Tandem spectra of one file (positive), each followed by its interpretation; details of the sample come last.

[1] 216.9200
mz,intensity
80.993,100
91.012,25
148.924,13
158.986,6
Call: Likely inorganic or metal-containing ion. This scan alone may not settle the call. RT 1.8 min.

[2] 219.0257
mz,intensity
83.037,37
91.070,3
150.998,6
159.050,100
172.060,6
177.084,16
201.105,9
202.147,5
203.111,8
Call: Likely inorganic or metal-containing ion. This scan alone may not settle the call. RT 1.9 min.

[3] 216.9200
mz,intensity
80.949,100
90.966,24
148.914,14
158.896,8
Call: Likely inorganic or metal-containing ion. RT 1.8 min.

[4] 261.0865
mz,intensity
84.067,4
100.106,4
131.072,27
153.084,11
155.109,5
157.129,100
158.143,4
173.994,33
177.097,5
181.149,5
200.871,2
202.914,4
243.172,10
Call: Ion formula C8H18N2NaO4S+; adduct and structure open. This scan alone may not settle the call. Some main peaks are unassigned, so the spectrum may be mixed. RT 1.8 min.

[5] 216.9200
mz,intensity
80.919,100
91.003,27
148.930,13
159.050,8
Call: Likely inorganic or metal-containing ion. This scan alone may not settle the call. RT 1.8 min.

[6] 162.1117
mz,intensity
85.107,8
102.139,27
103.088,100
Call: Best ion formula, uncertain: C7H16NO3+. This scan alone may not settle the call. Some main peaks are unassigned, so the spectrum may be mixed. RT 1.9 min.

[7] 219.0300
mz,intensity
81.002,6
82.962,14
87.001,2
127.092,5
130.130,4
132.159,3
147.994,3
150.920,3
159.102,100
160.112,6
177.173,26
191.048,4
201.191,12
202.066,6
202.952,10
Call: Likely inorganic or metal-containing ion. This scan alone may not settle the call. RT 1.9 min.

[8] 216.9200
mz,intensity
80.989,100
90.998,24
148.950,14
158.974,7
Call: Likely inorganic or metal-containing ion. This scan alone may not settle the call. RT 1.8 min.

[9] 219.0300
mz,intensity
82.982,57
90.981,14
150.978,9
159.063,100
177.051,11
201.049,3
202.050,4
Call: Likely inorganic or metal-containing ion. This scan alone may not settle the call. RT 1.8 min.

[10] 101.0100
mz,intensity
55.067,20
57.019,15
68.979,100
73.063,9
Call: Likely inorganic or metal-containing ion. This scan alone may not settle the call. RT 1.7 min.

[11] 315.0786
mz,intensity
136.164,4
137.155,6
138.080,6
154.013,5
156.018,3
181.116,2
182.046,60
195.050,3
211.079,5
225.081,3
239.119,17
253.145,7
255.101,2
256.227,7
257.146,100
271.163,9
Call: Ion formula C10H16N2NaO8+; adduct and structure open. This scan alone may not settle the call. Some main peaks are unassigned, so the spectrum may be mixed. RT 1.9 min.

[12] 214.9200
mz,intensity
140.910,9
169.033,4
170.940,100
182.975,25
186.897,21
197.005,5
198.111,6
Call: Likely inorganic or metal-containing ion. This scan alone may not settle the call. RT 1.7 min.

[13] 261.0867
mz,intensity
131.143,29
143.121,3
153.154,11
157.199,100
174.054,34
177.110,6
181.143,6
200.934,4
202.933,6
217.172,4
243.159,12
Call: Ion formula C8H18N2NaO4S+; adduct and structure open. This scan alone may not settle the call. Some main peaks are unassigned, so the spectrum may be mixed. RT 1.8 min.

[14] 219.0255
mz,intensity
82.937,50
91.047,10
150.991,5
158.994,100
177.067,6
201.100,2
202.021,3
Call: Likely inorganic or metal-containing ion. This scan alone may not settle the call. RT 1.8 min.

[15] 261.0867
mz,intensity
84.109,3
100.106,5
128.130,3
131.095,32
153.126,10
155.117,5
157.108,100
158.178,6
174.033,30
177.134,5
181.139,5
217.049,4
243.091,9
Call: Ion formula C8H18N2NaO4S+; adduct and structure open. This scan alone may not settle the call. RT 1.9 min.

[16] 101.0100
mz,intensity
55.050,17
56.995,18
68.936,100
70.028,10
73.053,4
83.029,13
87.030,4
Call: Likely inorganic or metal-containing ion. This scan alone may not settle the call. RT 1.7 min.

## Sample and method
Organism or sample type: Homo sapiens
Mass spectrometer: LTQ Orbitrap Velos (Thermo Scientific)
Study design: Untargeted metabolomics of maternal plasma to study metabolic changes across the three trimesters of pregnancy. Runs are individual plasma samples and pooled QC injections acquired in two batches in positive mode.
Material: maternal plasma
Title: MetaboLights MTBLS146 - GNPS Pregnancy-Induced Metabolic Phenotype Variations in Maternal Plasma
Keywords: Homo sapiens
Accession: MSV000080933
